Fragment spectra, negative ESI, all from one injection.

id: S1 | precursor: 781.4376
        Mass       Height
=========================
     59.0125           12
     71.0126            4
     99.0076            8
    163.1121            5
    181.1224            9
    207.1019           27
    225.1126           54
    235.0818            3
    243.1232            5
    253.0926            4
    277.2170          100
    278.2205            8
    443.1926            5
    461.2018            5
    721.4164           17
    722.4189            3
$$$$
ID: Best ion formula, uncertain: C41H65O14-. CE 27.5.
Assigned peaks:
  m/z 163.1121 C11H15O-
  m/z 207.1019 C12H15O3-
  m/z 225.1126 C12H17O4-
  m/z 243.1232 C12H19O5-
  m/z 253.0926 C9H17O8-
  m/z 277.2170 C18H29O2-
  m/z 443.1926 C21H31O10-
  m/z 461.2018 C21H33O11-
  m/z 721.4164 C39H61O12- loss of C2H4O2

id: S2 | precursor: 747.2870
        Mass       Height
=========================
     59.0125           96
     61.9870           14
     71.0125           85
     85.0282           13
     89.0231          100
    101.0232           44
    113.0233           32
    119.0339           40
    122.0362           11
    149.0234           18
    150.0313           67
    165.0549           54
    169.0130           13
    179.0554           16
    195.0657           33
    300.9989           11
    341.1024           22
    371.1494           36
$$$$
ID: Fragments with one fitting formula: 150.0313 C6H4N3O2-, 122.0362 C5H4N3O-. CE 27.5.

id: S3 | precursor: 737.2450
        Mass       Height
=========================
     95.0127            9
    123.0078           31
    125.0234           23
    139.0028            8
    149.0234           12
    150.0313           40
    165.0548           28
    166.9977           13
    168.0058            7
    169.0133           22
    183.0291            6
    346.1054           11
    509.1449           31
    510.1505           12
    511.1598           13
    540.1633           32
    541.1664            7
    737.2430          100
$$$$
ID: Fragments with one fitting formula: 150.0313 C6H4N3O2-. CE 27.5.

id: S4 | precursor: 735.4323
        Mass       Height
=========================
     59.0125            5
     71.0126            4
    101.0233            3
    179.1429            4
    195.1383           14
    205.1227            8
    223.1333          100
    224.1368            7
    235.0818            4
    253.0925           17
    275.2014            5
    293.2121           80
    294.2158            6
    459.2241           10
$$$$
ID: Best ion formula, uncertain: C40H63O12-. CE 27.5.
Assigned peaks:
  m/z 195.1383 C12H19O2-
  m/z 205.1227 C13H17O2-
  m/z 223.1333 C13H19O3-
  m/z 253.0925 C9H17O8-
  m/z 275.2014 C18H27O2-
  m/z 293.2121 C18H29O3-
  m/z 459.2241 C22H35O10-

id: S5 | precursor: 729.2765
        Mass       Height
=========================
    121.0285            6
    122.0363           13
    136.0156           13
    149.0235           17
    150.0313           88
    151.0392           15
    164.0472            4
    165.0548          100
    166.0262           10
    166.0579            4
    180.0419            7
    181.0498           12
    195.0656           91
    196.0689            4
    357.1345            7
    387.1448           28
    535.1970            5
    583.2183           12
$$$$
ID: Precursor loses C6H10O4 to 583.2183. Fragments with one fitting formula: 166.0262 C6H4N3O3-, 150.0313 C6H4N3O2-, 122.0363 C5H4N3O-. CE 27.5.

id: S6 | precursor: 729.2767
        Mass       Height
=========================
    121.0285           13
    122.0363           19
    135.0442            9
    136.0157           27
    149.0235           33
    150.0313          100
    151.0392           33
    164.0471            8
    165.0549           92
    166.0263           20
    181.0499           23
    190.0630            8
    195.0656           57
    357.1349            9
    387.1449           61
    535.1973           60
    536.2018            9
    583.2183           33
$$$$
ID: Precursor loses C6H10O4 to 583.2183. Fragments with one fitting formula: 150.0313 C6H4N3O2-, 122.0363 C5H4N3O-. Formula candidates: C38H41N4O11- (score 0.25, explains 97%). CE 27.5.

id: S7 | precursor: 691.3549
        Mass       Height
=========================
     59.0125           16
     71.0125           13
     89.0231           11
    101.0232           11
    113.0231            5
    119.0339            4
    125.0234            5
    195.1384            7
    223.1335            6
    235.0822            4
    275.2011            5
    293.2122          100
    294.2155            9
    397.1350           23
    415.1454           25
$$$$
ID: Best ion formula, uncertain: C33H55O15-. CE 27.5.
Assigned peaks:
  m/z 195.1384 C12H19O2-
  m/z 223.1335 C13H19O3-
  m/z 275.2011 C18H27O2-
  m/z 293.2122 C18H29O3-
  m/z 397.1350 C15H25O12-
  m/z 415.1454 C15H27O13-

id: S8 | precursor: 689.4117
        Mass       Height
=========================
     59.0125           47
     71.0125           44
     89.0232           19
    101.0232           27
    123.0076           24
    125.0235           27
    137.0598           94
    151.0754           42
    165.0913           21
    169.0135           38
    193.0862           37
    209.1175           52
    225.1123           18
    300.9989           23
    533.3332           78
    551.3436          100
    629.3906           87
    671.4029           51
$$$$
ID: Precursor loses H2O to 671.4029, C2H4O2 to 629.3906. Formula candidates: C36H57N4O9- (score 0.14, explains 100%). CE 27.5.

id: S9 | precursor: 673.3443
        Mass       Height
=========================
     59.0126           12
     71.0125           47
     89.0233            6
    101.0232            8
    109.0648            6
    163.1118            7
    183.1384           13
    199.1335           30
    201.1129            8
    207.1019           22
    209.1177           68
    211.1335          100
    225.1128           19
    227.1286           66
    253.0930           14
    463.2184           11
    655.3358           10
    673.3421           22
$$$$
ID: Tentatively the lipid MGDG 24:4;O4 (C33H54O14, [M-H]-). CE 27.5.
Assigned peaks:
  m/z 183.1384 C11H19O2-
  m/z 199.1335 C11H19O3-
  m/z 201.1129 C10H17O4-
  m/z 207.1019 C12H15O3-
  m/z 209.1177 C12H17O3-
  m/z 211.1335 C12H19O3-
  m/z 225.1128 C12H17O4-
  m/z 227.1286 C12H19O4-
  m/z 253.0930 C9H17O8-
  m/z 463.2184 C21H35O11-
  m/z 655.3358 C33H51O13- loss of H2O
  m/z 673.3421 C33H53O14- (precursor)

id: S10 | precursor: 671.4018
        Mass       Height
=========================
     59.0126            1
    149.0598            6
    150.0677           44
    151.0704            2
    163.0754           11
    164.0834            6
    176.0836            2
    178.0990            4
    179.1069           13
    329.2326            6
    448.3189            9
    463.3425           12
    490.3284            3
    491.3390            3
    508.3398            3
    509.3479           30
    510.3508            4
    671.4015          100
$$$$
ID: Likely formula C35H60O12 ([M-H]-, ion C35H59O12-). CE 27.5.
Assigned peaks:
  m/z 150.0677 C9H10O2-•
  m/z 164.0834 C10H12O2-•
  m/z 179.1069 C11H15O2-
  m/z 329.2326 C18H33O5-
  m/z 448.3189 C27H44O5-•
  m/z 463.3425 C28H47O5-
  m/z 491.3390 C29H47O6- loss of C6H12O6
  m/z 509.3479 C29H49O7- loss of C6H10O5
  m/z 671.4015 C35H59O12- (precursor)

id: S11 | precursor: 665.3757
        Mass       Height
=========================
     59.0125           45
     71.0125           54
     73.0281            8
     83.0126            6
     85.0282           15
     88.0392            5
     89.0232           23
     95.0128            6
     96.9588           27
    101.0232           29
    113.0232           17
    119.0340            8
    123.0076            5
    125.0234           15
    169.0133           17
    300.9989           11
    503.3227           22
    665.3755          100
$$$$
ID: Precursor loses C6H10O5 to 503.3227. Formula candidates: C33H53N4O10- (score 0.14, explains 90%). CE 27.5.

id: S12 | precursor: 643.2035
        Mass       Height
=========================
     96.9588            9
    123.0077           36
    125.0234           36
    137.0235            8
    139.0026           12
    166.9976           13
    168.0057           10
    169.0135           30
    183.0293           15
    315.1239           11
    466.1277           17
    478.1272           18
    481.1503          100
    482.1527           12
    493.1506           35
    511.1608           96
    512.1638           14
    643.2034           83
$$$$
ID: Precursor loses C5H8O4 to 511.1608, C6H10O5 to 481.1503. CE 27.5.

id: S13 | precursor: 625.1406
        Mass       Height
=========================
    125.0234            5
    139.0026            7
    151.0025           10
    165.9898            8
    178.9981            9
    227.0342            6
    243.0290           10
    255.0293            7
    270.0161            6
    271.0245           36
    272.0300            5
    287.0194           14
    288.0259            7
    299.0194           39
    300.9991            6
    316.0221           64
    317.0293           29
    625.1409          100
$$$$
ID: Likely myricetin-3-rutinoside, CC1OC(OCC2OC(Oc3c(-c4cc(O)c(O)c(O)c4)oc4cc(O)cc(O)c4c3=O)C(O)C(O)C2O)C(O)C(O)C1O or a close isomer (C27H30O17, [M-H]-). CE 27.5.
Assigned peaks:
  m/z 227.0342 C13H7O4-
  m/z 243.0290 C13H7O5-
  m/z 316.0221 C15H8O8-•
  m/z 317.0293 C15H9O8-
  m/z 625.1409 C27H29O17- (precursor)

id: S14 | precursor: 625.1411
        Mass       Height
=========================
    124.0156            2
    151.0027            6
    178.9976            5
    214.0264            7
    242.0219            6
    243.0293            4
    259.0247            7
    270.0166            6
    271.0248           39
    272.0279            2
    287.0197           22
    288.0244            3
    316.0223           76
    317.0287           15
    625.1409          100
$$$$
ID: [M-H]- of C27H30O17; a weak lead is myricetin 3-O-[beta-glucosyl-(1->2)-rhamnoside], CC1OC(Oc2c(-c3cc(O)c(O)c(O)c3)oc3cc(O)cc(O)c3c2=O)C(OC2OC(CO)C(O)C(O)C2O)C(O)C1O or something close to it. CE 27.5.
Assigned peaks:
  m/z 243.0293 C13H7O5-
  m/z 259.0247 C13H7O6-
  m/z 316.0223 C15H8O8-•
  m/z 625.1409 C27H29O17- (precursor)
Possible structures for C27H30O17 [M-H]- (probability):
  myricetin 3-O-[beta-glucosyl-(1->2)-rhamnoside], CC1OC(Oc2c(-c3cc(O)c(O)c(O)c3)oc3cc(O)cc(O)c3c2=O)C(OC2OC(CO)C(O)C(O)C2O)C(O)C1O (0.23)
  myricetin-3-rutinoside, CC1OC(OCC2OC(Oc3c(-c4cc(O)c(O)c(O)c4)oc4cc(O)cc(O)c4c3=O)C(O)C(O)C2O)C(O)C(O)C1O (0.13)
  CC1OC(Oc2c(-c3cc(O)c(O)c(O)c3)oc3cc(O)cc(O)c3c2=O)C(O)C(OC2OC(CO)C(O)C(O)C2O)C1O (0.05)
  not listed (0.59)

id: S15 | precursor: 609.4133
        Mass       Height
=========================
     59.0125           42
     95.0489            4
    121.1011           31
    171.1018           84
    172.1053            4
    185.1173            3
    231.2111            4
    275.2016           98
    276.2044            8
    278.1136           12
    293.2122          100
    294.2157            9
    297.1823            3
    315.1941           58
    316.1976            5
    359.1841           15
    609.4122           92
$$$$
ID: Unassigned. CE 27.5.

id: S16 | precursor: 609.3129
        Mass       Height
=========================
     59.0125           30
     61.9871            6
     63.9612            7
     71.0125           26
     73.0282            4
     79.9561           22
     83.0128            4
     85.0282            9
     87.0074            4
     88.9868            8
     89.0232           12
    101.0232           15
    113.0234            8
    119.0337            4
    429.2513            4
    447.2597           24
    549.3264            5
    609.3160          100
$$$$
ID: Precursor loses C6H10O5 to 447.2597, C6H12O6 to 429.2513. Formula candidates: C29H45N4O10- (score 0.15, explains 75%). CE 27.5.

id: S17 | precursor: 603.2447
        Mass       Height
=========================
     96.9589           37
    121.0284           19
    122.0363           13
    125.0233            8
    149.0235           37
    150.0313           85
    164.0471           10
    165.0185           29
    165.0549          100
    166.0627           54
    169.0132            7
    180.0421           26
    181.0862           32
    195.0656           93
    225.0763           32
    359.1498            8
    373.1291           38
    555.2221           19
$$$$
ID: Fragments with one fitting formula: 150.0313 C6H4N3O2-, 122.0363 C5H4N3O-. CE 27.5.

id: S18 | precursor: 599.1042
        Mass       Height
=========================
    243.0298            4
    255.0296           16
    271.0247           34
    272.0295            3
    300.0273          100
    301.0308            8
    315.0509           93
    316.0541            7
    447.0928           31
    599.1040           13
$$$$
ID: Likely formula C28H24O15 ([M-H]-, ion C28H23O15-). CE 27.5.
Assigned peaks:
  m/z 243.0298 C13H7O5-
  m/z 300.0273 C15H8O7-•
  m/z 315.0509 C16H11O7-
  m/z 447.0928 C21H19O11- loss of C7H4O4
  m/z 599.1040 C28H23O15- (precursor)
Possible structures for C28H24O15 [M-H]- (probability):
  CC1OC(Oc2c(-c3ccc(O)c(O)c3)oc3cc(O)cc(OC(=O)c4cc(O)c(O)c(O)c4)c3c2=O)C(O)C(O)C1O (0.16)
  not listed (0.84)

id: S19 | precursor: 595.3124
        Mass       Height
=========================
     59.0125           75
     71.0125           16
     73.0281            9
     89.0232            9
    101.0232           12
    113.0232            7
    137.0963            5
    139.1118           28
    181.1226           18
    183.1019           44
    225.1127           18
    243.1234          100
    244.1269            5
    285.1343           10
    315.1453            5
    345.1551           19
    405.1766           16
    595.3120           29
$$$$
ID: Likely formula C31H48O11 ([M-H]-, ion C31H47O11-). CE 27.5.
Assigned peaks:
  m/z 137.0963 C9H13O-
  m/z 181.1226 C11H17O2-
  m/z 183.1019 C10H15O3-
  m/z 225.1127 C12H17O4-
  m/z 243.1234 C12H19O5-
  m/z 285.1343 C14H21O6-
  m/z 315.1453 C15H23O7-
  m/z 345.1551 C16H25O8-
  m/z 405.1766 C18H29O10- loss of C13H18O
  m/z 595.3120 C31H47O11- (precursor)

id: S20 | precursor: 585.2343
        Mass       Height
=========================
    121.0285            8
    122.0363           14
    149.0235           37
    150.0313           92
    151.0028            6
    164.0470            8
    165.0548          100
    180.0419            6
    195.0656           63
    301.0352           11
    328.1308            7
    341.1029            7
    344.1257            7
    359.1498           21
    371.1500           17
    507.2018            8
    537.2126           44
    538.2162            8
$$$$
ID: Fragments with one fitting formula: 150.0313 C6H4N3O2-, 122.0363 C5H4N3O-. Formula candidates: C32H33N4O7- (score 0.09, explains 94%). CE 27.5.

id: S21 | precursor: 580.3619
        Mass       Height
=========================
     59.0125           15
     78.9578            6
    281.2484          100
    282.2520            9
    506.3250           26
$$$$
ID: Tentatively the lipid LPC 18:1 (C26H52NO7P, [M+CH3COO]-). CE 27.5.
Assigned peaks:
  m/z 281.2484 C18H33O2-
  m/z 506.3250 C25H49NO7P- loss of C3H6O2

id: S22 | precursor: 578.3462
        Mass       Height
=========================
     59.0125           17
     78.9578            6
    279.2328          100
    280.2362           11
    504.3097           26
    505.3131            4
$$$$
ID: Tentatively the lipid LPC 18:2 (C26H50NO7P, [M+CH3COO]-). CE 27.5.
Assigned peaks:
  m/z 279.2328 C18H31O2-
  m/z 504.3097 C25H47NO7P- loss of C3H6O2

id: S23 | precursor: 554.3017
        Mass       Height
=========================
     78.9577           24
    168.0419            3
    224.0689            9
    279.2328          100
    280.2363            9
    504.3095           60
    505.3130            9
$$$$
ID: Probably LPC 18:2, C26H50NO7P, as [M+Cl]-. CE 27.5.
Assigned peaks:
  m/z 279.2328 C18H31O2-

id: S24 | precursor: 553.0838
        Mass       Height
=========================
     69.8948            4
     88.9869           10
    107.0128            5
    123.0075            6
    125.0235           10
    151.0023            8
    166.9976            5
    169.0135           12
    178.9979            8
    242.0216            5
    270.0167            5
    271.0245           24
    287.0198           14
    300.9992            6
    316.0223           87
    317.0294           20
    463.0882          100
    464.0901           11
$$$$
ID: Best ion formula, uncertain: C23H21O16-. CE 27.5.
Assigned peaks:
  m/z 125.0235 C6H5O3-
  m/z 169.0135 C7H5O5-
  m/z 316.0223 C15H8O8-•
  m/z 317.0294 C15H9O8-
  m/z 463.0882 C21H19O12- loss of C2H2O4

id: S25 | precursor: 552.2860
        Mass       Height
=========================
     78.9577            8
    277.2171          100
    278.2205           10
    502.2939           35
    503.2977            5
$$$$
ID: Tentatively the lipid LPC 18:3 (C26H48NO7P, [M+Cl]-). CE 27.5.
Assigned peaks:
  m/z 277.2171 C18H29O2-
